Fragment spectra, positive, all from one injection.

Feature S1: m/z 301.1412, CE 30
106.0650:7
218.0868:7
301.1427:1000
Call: Composition C16H22NaO4+; not identified further. This ion alone may not settle the call. Retention time: 170 s.

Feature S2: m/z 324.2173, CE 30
149.0237:1000 = C8H5O3+ (C10H25NO lost)
205.0863:189
218.2957:46
Call: [M+NH4]+ of C18H26O4; probably Dipentyl phthalate, CCCCCOC(=O)c1ccccc1C(=O)OCCCCC or a near isomer. Likely class: Benzene and substituted derivatives. Retention time: 172 s.

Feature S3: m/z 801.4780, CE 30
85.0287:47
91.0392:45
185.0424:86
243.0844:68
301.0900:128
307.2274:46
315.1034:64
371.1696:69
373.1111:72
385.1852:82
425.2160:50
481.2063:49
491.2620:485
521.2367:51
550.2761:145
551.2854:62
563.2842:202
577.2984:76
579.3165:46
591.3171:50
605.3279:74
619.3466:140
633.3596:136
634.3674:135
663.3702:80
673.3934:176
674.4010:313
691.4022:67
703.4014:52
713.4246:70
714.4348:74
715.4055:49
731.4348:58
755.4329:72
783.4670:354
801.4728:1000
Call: Losses from the precursor: H2O to 783.4670. Low-mass fragments fit 91.0392 C3H7O3+, 85.0287 C4H5O2+. No formula scored well. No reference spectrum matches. Retention time: 174 s.

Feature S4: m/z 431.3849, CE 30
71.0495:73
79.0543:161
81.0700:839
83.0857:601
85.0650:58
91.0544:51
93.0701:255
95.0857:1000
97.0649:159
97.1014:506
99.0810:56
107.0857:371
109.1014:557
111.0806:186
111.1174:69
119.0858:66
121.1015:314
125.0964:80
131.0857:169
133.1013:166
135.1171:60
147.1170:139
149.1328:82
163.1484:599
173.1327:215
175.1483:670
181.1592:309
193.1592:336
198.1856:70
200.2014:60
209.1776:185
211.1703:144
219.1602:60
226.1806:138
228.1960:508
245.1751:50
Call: Formula candidates: C24H51N2O4+ 0.82. Assuming C24H51N2O4+: fragments: 245.1751 C13H25O4+, 228.1960 C13H26NO2+, 226.1806 C13H24NO2+, 219.1602 C11H23O4+, 211.1703 C13H23O2+, 200.2014 C12H26NO+, 198.1856 C12H24NO+, 193.1592 C13H21O+, 181.1592 C12H21O+, 175.1483 C13H19+, 173.1327 C13H17+, 163.1484 C12H19+, 149.1328 C11H17+, 147.1170 C11H15+, 135.1171 C10H15+, 133.1013 C10H13+, 131.0857 C10H11+, 125.0964 C8H13O+, 121.1015 C9H13+, 119.0858 C9H11+, 111.1174 C8H15+, 111.0806 C7H11O+, 109.1014 C8H13+, 107.0857 C8H11+, 99.0810 C6H11O+, 97.1014 C7H13+, 97.0649 C6H9O+, 95.0857 C7H11+, 93.0701 C7H9+, 91.0544 C7H7+, 85.0650 C5H9O+, 83.0857 C6H11+, 81.0700 C6H9+, 79.0543 C6H7+, 71.0495 C4H7O+. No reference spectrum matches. Retention time: 178 s.

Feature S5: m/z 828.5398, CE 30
86.0965:85 = C5H12N+
124.9999:38
184.0735:1000 = C5H15NO4P+
828.5389:311 = C44H79NO11P+ (precursor)
Call: Likely the lipid PC 36:5;O3 (C44H78NO11P, [M+H]+). Retention time: 179 s.

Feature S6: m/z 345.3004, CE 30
71.0857:577 = C5H11+
75.0442:31
81.0700:332 = C6H9+
83.0856:289 = C6H11+
85.1013:450 = C6H13+
95.0857:562 = C7H11+
97.1013:276 = C7H13+
99.1171:40
109.1013:316 = C8H13+
111.1171:84 = C8H15+
123.1169:174 = C9H15+
137.1326:80 = C10H17+
151.1481:38
235.2421:35
253.2529:347 = C17H33O+ (C3H8O3 lost)
271.2636:112 = C17H35O2+ (C3H6O2 lost)
327.2896:1000 = C20H39O3+ (H2O lost)
Call: Likely the lipid MG 17:0 (C20H40O4, [M+H]+). Retention time: 180 s.

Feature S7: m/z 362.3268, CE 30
71.0857:264 = C5H11+
81.0700:139 = C6H9+
83.0855:162 = C6H11+
85.1013:211 = C6H13+
95.0857:264 = C7H11+
97.1013:157 = C7H13+
109.1014:177 = C8H13+
111.1168:42 = C8H15+
123.1170:94 = C9H15+
137.1325:55 = C10H17+
217.8345:34
253.2528:394 = C17H33O+ (C3H11NO3 lost)
271.2639:80 = C17H35O2+ (C3H9NO2 lost)
327.2896:1000 = C20H39O3+ (H2O + NH3 lost)
345.2986:44
Call: Likely the lipid MG 17:0 (C20H40O4, [M+NH4]+). Retention time: 180 s.

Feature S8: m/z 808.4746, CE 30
120.9663:49
349.1989:69 = C18H30NaO5+
635.4282:63
667.4551:1000 = C39H64NaO7+ (C2H8NO4P lost)
685.4655:100
765.4319:199 = C39H67NaO11P+ (C2H5N lost)
808.4737:527 = C41H72NNaO11P+ (precursor)
Call: Likely the lipid PE 36:5;O3 (C41H72NO11P, [M+Na]+). Retention time: 181 s.

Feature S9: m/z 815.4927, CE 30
73.0285:7 = C3H5O2+
79.0544:6 = C6H7+
81.0701:9 = C6H9+
85.0285:10 = C4H5O2+
91.0390:11 = C3H7O3+
93.0700:8 = C7H9+
95.0856:5
97.0285:10 = C5H5O2+
121.1008:7 = C9H13+
184.0733:25 = C9H12O4+•
203.8613:10
203.8862:6
214.8481:5
243.0838:11 = C9H16NaO6+
307.2267:8 = C19H31O3+
347.2196:72 = C19H32NaO4+
481.2018:11
491.2618:141 = C25H40NaO8+
565.2985:57 = C28H46NaO10+
653.4391:7 = C38H62NaO7+ (C6H10O5 lost)
731.3983:23 = C38H60NaO12+ (C6H12 lost)
815.4922:1000 = C44H72NaO12+ (precursor)
Call: Tentative composition C44H72NaO12+. Retention time: 182 s.

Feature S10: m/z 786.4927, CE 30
81.0700:108 = C6H9+
95.0857:74 = C7H11+
107.0856:32
109.1013:41 = C8H13+
111.0441:102 = C6H7O2+
121.1013:35
133.1011:31
135.1170:52 = C10H15+
137.0598:609 = C8H9O2+
147.1169:54 = C11H15+
149.0960:36
161.0961:42 = C11H13O+
175.1118:45 = C12H15O+
179.1064:35
203.1797:100 = C15H23+
213.1633:35
221.1906:35
231.1747:154 = C16H23O+
249.1850:197 = C16H25O2+
277.1800:1000 = C17H25O3+
295.1906:98 = C17H27O4+
320.2223:112 = C19H30NO3+
337.2745:39
351.2173:44 = C20H31O5+
613.4465:917
645.4728:708 = C39H65O7+ (C2H8NO4P lost)
754.4665:100 = C40H69NO10P+ (CH4O lost)
786.4855:273 = C41H73NO11P+ (precursor)
Call: Tentatively the lipid PE 36:5;O3 (C41H72NO11P, [M+H]+). This ion alone may not settle the call. Retention time: 182 s.

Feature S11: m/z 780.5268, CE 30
79.0544:276 = C6H7+
81.0701:493 = C6H9+
83.0857:64 = C6H11+
85.0648:64 = C5H9O+
91.0543:279 = C7H7+
93.0700:332 = C7H9+
95.0856:385 = C7H11+
105.0700:333 = C8H9+
107.0858:244 = C8H11+
109.0651:160 = C7H9O+
109.1011:188 = C8H13+
117.0693:118 = C9H9+
119.0858:454 = C9H11+
121.1013:352 = C9H13+
131.0855:169 = C10H11+
133.1013:766 = C10H13+
135.1170:258 = C10H15+
145.1012:332 = C11H13+
147.1170:608 = C11H15+
149.1328:83 = C11H17+
157.1016:202 = C12H13+
159.1169:208 = C12H15+
171.1169:382 = C13H15+
173.1329:71 = C13H17+
175.1129:70 = C12H15O+
184.0738:278 = C9H12O4+•
203.1799:237 = C15H23+
213.1639:740 = C16H21+
215.1794:132 = C16H23+
217.8218:73
231.1746:1000 = C16H23O+
275.2018:68 = C18H27O2+
305.2115:388 = C19H29O3+
335.2582:895 = C21H35O3+
565.4252:130
583.4349:985 = C37H59O5+ (C6H15NO6 lost)
Call: Tentative composition C43H74NO11+. Retention time: 183 s.

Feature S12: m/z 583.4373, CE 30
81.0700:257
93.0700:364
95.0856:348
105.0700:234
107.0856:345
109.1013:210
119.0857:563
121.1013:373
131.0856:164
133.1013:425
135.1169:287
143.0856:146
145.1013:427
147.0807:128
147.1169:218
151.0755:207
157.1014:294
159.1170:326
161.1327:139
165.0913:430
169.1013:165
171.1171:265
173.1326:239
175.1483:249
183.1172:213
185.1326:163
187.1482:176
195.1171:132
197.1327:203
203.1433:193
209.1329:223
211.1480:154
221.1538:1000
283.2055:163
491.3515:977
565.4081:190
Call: Formula candidates: C37H59O5+ 0.76. Assuming C37H59O5+: peaks explained: 283.2055 C20H27O+, 221.1538 C14H21O2+, 211.1480 C16H19+, 209.1329 C16H17+, 203.1433 C14H19O+, 197.1327 C15H17+, 195.1171 C15H15+, 187.1482 C14H19+, 185.1326 C14H17+, 183.1172 C14H15+, 175.1483 C13H19+, 173.1326 C13H17+, 171.1171 C13H15+, 169.1013 C13H13+, 165.0913 C10H13O2+, 161.1327 C12H17+, 159.1170 C12H15+, 157.1014 C12H13+, 151.0755 C9H11O2+, 147.1169 C11H15+, 147.0807 C10H11O+, 145.1013 C11H13+, 143.0856 C11H11+, 135.1169 C10H15+, 133.1013 C10H13+, 131.0856 C10H11+, 121.1013 C9H13+, 119.0857 C9H11+, 109.1013 C8H13+, 107.0856 C8H11+, 105.0700 C8H9+, 95.0856 C7H11+, 93.0700 C7H9+, 81.0700 C6H9+. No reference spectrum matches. The spectrum may be mixed. Retention time: 184 s.

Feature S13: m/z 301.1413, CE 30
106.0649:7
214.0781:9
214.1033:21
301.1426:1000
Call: Composition C16H22NaO4+; not identified further. This ion alone may not settle the call. Retention time: 187 s.

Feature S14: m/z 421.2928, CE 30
339.2896:18 = C21H39O3+ (C2H3NaO2 lost)
361.2721:10 = C21H38NaO3+ (C2H4O2 lost)
421.2927:1000 = C23H42NaO5+ (precursor)
Call: Tentative composition C23H42NaO5+. Retention time: 188 s.

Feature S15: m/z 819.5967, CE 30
421.2927:1000 = C23H42NaO5+
636.4660:38
Call: Tentative composition C46H84NaO10+. Retention time: 190 s.

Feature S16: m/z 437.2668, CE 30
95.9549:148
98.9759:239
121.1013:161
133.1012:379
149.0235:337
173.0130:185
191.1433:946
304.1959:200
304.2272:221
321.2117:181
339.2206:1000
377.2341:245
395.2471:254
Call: Composition C23H42KO5+; not identified further. This ion alone may not settle the call. Retention time: 190 s.

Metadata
Organism: Arabidopsis thaliana
Mass spectrometer: Thermo Q Exactive HF hybrid Orbitrap
Method: lipidomics, CSH C18, positive mode
Material: plant tissue
Title: Arabidopsis Nit1 knockout metabolomics
